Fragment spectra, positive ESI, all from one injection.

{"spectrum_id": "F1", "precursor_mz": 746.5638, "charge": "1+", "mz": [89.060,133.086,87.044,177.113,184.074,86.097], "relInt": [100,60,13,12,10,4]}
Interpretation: Ion formula probably C37H80NO13+. Class: Organooxygen compounds. (p = 0.66). It comes off at 434 s.
Chance of each structure for C37H76O13 [M+NH4]+: 0.16 CCCCCCCCCCCCCOCCOCCOCCOCCOCCOCCOCCOCCOCCOCCOCCOCCO | 0.06 CCCCCCCCCCCC(C)OCCOCCOCCOCCOCCOCCOCCOCCOCCOCCOCCOCCO (in silico) | 0.78 not listed

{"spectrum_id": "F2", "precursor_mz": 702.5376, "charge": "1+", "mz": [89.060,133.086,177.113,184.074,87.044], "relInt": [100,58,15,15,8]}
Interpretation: Ion C35H76NO12+, likely [M+NH4]+ of C35H72O12; structure open. Class: Organooxygen compounds. (p = 0.85). It comes off at 435 s.
Chance of each structure for C35H72O12 [M+NH4]+: 0.46 CCCCCCCCCCCCCOCCOCCOCCOCCOCCOCCOCCOCCOCCOCCOCCO | 0.04 CC(C)CCCCCCCCCCOCCOCCOCCOCCOCCOCCOCCOCCOCCOCCOCCO | 0.50 not listed

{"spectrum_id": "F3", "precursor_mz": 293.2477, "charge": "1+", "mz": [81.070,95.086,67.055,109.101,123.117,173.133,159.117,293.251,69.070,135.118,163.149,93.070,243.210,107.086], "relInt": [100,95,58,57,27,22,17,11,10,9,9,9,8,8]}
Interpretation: A weak lead: FA 18:3 methyl ester, C19H32O2, [M+H]+. (p = 0.58). It comes off at 436 s.

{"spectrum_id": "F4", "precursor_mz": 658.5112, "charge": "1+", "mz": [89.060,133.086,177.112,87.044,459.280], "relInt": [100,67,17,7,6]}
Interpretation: Ion C33H72NO11+, likely [M+NH4]+ of C33H68O11; structure open. Class: Organooxygen compounds. (p = 0.78). It comes off at 437 s.
Chance of each structure for C33H68O11 [M+NH4]+: 0.23 C13-Alcohol-10-ethoxylate, CCCCCCCCCCCCCOCCOCCOCCOCCOCCOCCOCCOCCOCCOCCO | 0.20 CCCCCCCCCCCC(C)OCCOCCOCCOCCOCCOCCOCCOCCOCCOCCO | 0.05 CC(C)CCCCCCCCCCOCCOCCOCCOCCOCCOCCOCCOCCOCCOCCO | 0.52 not listed

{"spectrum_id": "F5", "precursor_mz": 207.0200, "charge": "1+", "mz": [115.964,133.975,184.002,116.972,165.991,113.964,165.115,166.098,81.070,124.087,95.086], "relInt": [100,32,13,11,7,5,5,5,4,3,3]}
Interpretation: Likely inorganic or metal-containing ion. This scan alone may not settle the call. (p = 0.78). It comes off at 437 s.

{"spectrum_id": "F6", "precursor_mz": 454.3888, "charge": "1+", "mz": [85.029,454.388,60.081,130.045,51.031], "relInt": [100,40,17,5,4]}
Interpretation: Ion formula probably C27H52NO4+. (p = 0.89). It comes off at 438 s.

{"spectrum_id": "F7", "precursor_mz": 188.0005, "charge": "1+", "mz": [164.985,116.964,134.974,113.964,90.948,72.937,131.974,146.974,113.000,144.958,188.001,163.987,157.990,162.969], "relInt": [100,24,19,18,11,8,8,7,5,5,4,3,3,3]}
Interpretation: Likely inorganic or metal-containing ion. (p = 0.80). It comes off at 438 s.

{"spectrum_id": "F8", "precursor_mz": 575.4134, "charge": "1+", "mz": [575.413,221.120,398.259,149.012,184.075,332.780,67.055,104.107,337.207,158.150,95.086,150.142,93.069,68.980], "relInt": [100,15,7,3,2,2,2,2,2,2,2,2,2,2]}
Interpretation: Ion formula C29H60NaO9+; adduct and structure open. Another ion of the same compound would help confirm this. It comes off at 441 s.

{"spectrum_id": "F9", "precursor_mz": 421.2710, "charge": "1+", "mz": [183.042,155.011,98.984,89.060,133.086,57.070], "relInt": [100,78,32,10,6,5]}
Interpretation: Ion formula probably C21H42O6P+. (p = 0.58). It comes off at 442 s.

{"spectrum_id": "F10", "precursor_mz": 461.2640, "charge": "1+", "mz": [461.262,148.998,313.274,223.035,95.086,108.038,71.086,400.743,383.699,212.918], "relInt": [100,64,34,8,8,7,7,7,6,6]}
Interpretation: Tentatively CCCCCCCCCCCCCCCC(=O)OCC(O)COP(=O)(O)OCC or a related isomer (C21H43O7P, [M+Na]+). Class: Glycerophospholipids. (p = 0.52). It comes off at 443 s.
Chance of each structure for C21H43O7P [M+Na]+: 0.52 CCCCCCCCCCCCCCCC(=O)OCC(O)COP(=O)(O)OCC | 0.24 CCCCCCCCCCCCCCCC(=O)OCC(O)COP(=O)(OC)OC | 0.24 not listed

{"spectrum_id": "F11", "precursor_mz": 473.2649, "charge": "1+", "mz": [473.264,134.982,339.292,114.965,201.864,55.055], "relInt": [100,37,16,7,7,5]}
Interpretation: Tentatively CCCCCCCCC=CCCCCCCCC(=O)OC(CO)COP(=O)(O)OC or a related isomer (C22H43O7P, [M+Na]+). Class: Glycerophospholipids. This scan alone may not settle the call. (p = 0.50). It comes off at 443 s.
Chance of each structure for C22H43O7P [M+Na]+: 0.30 CCCCCCCCC=CCCCCCCCC(=O)OCC(O)COP(=O)(O)OC | 0.14 CCCCCCCCC=CCCCCCCCC(=O)OC(CO)COP(=O)(O)OC | 0.56 not listed

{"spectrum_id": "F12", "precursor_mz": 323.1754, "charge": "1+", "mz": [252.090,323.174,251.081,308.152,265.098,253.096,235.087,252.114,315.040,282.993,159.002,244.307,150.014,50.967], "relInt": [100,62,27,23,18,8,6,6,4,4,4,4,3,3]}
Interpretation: Tentatively 1-(methylamino)-4-(pentylamino)anthracene-9,10-dione, CCCCCNc1ccc(NC)c2c1C(=O)c1ccccc1C2=O or a related isomer (C20H22N2O2, [M+H]+). Class: Anthracenes. (p = 0.52). It comes off at 446 s.
Chance of each structure for C20H22N2O2 [M+H]+: 0.13 1-(methylamino)-4-(pentylamino)anthracene-9,10-dione, CCCCCNc1ccc(NC)c2c1C(=O)c1ccccc1C2=O | 0.87 not listed

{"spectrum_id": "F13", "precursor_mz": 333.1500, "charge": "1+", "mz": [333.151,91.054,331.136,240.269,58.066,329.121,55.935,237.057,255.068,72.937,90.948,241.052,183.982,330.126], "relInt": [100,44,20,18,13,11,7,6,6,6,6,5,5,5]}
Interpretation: Likely iron adduct ion: FeC16H27N3O+. (p = 0.61). It comes off at 447 s.

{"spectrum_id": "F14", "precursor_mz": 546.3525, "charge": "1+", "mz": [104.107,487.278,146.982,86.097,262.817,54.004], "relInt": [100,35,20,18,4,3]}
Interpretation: Losses from the precursor: C3H9N to 487.278. A weak lead: LPC 18:0, C26H54NO7P, [M+Na]+. (p = 0.62). It comes off at 448 s.

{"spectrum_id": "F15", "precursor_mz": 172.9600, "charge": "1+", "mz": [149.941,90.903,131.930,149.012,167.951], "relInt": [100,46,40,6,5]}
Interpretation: Likely inorganic or metal-containing ion. (p = 0.80). It comes off at 449 s.

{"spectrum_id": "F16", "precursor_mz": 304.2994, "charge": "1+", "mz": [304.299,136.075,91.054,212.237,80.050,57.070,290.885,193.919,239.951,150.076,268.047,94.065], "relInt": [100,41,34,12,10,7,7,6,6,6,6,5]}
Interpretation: Ion formula probably C21H38N+. It comes off at 450 s.

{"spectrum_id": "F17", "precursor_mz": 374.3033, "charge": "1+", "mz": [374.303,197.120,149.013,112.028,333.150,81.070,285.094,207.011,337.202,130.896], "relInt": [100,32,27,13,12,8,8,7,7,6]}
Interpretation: Ion formula C22H41NNaO2+; adduct and structure open. Another ion of the same compound would help confirm this. It comes off at 450 s.

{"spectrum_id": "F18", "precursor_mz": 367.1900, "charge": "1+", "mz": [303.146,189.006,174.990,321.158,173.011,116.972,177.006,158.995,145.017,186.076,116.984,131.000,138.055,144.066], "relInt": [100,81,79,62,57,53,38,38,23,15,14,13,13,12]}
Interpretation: Small ions: 144.066 C6H10NO3+. It comes off at 451 s.

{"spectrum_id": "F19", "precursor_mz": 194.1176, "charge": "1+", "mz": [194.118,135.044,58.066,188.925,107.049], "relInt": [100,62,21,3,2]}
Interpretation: Losses from the precursor: C3H9N to 135.044. Tentatively (4-carboxyphenyl)methyl-trimethylazanium, C[N+](C)(C)Cc1ccc(C(=O)O)cc1 (C11H16NO2, [M]+). (p = 0.58). It comes off at 451 s.
Chance of each structure for C11H16NO2 [M]+: 0.58 (4-carboxyphenyl)methyl-trimethylazanium, C[N+](C)(C)Cc1ccc(C(=O)O)cc1 | 0.06 (3-carboxyphenyl)methyl-trimethylazanium, C[N+](C)(C)Cc1cccc(C(=O)O)c1 | 0.36 not listed

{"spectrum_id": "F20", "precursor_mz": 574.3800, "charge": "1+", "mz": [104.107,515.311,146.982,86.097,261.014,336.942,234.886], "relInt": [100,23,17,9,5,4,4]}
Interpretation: Small ions: 104.107 C5H14NO+, 86.097 C5H12N+. Often a marker: 104.107 (choline); isomers are possible. It comes off at 451 s.

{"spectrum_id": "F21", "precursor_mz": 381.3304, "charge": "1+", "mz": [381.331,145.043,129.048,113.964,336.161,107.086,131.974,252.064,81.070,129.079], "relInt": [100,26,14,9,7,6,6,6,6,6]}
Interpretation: Small ions: 107.086 C8H11+, 81.070 C6H9+. It comes off at 452 s.

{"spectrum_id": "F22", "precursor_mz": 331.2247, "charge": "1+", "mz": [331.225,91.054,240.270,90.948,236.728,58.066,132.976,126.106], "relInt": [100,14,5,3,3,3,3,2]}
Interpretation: Ion formula C19H32NaO3+; adduct and structure open. Another ion of the same compound would help confirm this. It comes off at 452 s.

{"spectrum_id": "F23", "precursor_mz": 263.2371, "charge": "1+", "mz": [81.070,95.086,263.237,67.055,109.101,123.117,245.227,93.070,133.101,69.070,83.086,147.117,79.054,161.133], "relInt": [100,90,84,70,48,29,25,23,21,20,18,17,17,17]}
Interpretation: Losses from the precursor: H2O to 245.227. Ion formula C18H31O+; adduct and structure open. Class: Fatty Acyls. (p = 1.00). It comes off at 453 s.

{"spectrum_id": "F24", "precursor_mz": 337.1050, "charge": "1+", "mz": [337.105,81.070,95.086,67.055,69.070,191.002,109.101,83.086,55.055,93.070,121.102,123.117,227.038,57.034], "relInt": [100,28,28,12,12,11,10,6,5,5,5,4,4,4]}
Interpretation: Ion C18H18NaO5+, likely [M+Na]+ of C18H18O5; structure open. (p = 0.74). It comes off at 454 s.

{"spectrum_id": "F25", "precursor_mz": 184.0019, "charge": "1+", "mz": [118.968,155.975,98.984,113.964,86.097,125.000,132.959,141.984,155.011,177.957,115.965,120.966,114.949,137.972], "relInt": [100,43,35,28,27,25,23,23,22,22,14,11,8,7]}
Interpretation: Likely inorganic or metal-containing ion. (p = 0.80). It comes off at 455 s.

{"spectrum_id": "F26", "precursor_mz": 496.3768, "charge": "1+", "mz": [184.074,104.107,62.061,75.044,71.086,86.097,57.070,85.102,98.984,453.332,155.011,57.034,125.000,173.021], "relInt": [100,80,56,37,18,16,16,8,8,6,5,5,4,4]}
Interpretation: A weak lead: LPC O-17:0, C25H54NO6P, [M+H]+. (p = 0.59). It comes off at 456 s.

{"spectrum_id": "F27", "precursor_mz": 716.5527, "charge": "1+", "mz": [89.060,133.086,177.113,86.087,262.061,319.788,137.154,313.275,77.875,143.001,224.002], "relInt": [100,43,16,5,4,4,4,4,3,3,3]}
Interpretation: Ion C36H78NO12+, likely [M+NH4]+ of C36H74O12; structure open. Class: Organooxygen compounds. (p = 0.73). It comes off at 457 s.
Chance of each structure for C36H74O12 [M+NH4]+: 0.46 CCCCCCCCCCCCCCOCCOCCOCCOCCOCCOCCOCCOCCOCCOCCOCCO | 0.54 not listed

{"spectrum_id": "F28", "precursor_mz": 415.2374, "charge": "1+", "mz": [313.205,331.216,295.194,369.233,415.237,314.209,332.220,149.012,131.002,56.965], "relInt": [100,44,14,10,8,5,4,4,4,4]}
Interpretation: Tentative formulas, best first: C19H35N4O4S+ (87% of fragment height). It comes off at 458 s.

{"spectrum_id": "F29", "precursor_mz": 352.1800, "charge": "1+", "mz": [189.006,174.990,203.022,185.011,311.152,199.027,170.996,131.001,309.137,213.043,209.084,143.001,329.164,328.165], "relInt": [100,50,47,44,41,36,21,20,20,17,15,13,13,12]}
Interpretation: Likely metal adduct ion. (p = 0.76). It comes off at 461 s.

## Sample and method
Sample origin: Mus musculus
Mass spectrometer: Q Exactive
Method: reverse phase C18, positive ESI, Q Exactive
Extract: methanol-water (1:1)
Title: ABX 3D Mouse Plates 1-16
